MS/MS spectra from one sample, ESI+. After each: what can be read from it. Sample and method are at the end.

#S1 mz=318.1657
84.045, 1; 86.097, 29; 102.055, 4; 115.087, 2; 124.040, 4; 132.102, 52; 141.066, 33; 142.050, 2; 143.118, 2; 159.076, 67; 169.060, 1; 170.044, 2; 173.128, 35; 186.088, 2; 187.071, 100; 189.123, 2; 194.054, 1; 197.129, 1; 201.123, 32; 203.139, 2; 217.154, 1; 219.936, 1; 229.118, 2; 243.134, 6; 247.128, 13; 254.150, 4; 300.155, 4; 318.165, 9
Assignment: Low-mass fragments fit 159.076 C6H11N2O3+, 141.066 C6H9N2O2+, 86.097 C5H12N+. Commonly read as 86.097 (leucine or isoleucine immonium), though other structures fit. Observed at 1.6 min.

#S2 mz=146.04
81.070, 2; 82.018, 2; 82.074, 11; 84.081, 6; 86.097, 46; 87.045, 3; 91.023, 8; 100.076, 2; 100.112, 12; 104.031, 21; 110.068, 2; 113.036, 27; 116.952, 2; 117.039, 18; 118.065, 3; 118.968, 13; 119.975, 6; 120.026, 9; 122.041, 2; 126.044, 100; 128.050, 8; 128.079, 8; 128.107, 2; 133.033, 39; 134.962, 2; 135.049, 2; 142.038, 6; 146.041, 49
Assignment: Unknown. Observed at 1.6 min.

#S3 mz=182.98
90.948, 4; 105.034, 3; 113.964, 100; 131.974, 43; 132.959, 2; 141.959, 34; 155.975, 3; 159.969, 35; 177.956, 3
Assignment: Likely inorganic or metal-containing ion. Estimated probability 0.80. Observed at 1.6 min.

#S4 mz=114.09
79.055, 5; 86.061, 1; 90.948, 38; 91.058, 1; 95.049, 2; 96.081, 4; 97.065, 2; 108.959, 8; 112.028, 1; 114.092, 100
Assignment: Low-mass fragments fit 96.081 C6H10N+. Observed at 1.7 min.

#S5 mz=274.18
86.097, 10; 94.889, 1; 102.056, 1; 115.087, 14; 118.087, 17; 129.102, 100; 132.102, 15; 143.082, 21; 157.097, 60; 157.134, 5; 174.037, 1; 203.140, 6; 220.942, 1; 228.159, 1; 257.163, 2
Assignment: Low-mass fragments fit 118.087 C5H12NO2+, 86.097 C5H12N+. Observed at 1.7 min.

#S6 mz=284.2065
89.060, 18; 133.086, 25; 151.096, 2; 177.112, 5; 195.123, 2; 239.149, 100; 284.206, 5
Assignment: Unknown. Observed at 1.7 min.

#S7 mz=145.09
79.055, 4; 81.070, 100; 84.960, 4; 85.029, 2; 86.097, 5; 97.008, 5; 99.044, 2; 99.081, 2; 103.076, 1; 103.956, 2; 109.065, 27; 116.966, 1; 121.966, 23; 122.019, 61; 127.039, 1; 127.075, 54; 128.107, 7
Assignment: No confident match or formula. Observed at 1.7 min.

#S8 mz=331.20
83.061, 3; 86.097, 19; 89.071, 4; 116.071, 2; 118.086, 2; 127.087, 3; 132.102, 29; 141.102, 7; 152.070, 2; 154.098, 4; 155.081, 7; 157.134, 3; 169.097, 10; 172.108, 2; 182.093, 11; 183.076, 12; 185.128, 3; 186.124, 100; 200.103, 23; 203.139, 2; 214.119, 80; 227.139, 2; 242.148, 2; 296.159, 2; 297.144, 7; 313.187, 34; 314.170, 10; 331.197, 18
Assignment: Low-mass fragments fit 132.102 C6H14NO2+, 86.097 C5H12N+. Commonly read as 86.097 (leucine or isoleucine immonium), though other structures fit. Observed at 1.7 min.

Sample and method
Organism or sample type: Homo sapiens
MS platform: Q Exactive
Method: Q Exactive
Material: feces
Data set: AMG SeedGrant
